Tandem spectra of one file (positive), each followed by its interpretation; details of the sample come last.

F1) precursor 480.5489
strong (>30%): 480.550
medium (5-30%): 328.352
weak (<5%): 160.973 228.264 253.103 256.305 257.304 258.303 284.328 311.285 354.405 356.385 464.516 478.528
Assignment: Tentative composition C33H70N+. Observed at 9.4 min.

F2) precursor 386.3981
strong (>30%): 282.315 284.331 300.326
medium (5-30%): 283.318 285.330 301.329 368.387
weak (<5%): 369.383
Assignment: Likely formula C24H51NO2 ([M+H]+, ion C24H52NO2+). Observed at 9.4 min.
Peak assignments: 282.315: C19H40N+ (C5H12O2 lost); 284.331: C19H42N+ (C5H10O2 lost); 300.326: C19H42NO+ (C5H10O lost)

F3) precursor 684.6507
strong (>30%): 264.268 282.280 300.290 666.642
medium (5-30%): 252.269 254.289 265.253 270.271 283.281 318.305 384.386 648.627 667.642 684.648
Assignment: Tentatively the lipid Cer 42:0;O4 (C42H85NO5, [M+H]+). Observed at 9.2 min.
Peak assignments: 252.269: C17H34N+; 264.268: C18H34N+; 265.253: C18H33O+; 282.280: C18H36NO+; 300.290: C18H38NO2+; 384.386: C24H50NO2+; 666.642: C42H84NO4+ (H2O lost); 684.648: precursor

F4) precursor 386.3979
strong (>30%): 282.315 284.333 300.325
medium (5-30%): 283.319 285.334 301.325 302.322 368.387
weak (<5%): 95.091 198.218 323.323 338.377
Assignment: Tentative composition C24H52NO2+. This ion alone may not settle the call. Observed at 9.4 min.
Peak assignments: 282.315: C19H40N+ (C5H12O2 lost); 284.333: C19H42N+ (C5H10O2 lost)

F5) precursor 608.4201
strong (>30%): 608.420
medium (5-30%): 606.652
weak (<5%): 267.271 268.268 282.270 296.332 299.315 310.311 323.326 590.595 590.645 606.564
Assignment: Tentative composition C36H60NNaO3P+. This ion alone may not settle the call. Observed at 9.7 min.

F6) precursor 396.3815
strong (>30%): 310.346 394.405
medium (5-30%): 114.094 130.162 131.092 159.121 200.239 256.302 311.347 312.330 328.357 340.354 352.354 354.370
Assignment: Tentative composition C25H50NO2+. A better scan would help confirm this. Observed at 9.7 min.

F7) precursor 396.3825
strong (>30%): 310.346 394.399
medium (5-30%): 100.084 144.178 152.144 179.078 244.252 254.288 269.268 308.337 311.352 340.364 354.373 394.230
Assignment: Tentative composition C25H50NO2+. A better scan would help confirm this. Observed at 9.7 min.

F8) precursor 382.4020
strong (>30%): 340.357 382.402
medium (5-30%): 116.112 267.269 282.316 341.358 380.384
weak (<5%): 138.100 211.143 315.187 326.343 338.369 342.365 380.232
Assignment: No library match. Formula candidates: C25H52NO+, score 0.47. Precursor loses C3H6 to 340.357. Observed at 9.3 min.

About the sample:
Organisms in the study include: Trachymyrmex septentrionalis, Trichoderma sp. JKS1884
Mass spectrometer: maXis
Time: day 4
Treatment: untreated (dry)
Material: fungus garden
Extract: dichloromethane:methanol 2:1
Data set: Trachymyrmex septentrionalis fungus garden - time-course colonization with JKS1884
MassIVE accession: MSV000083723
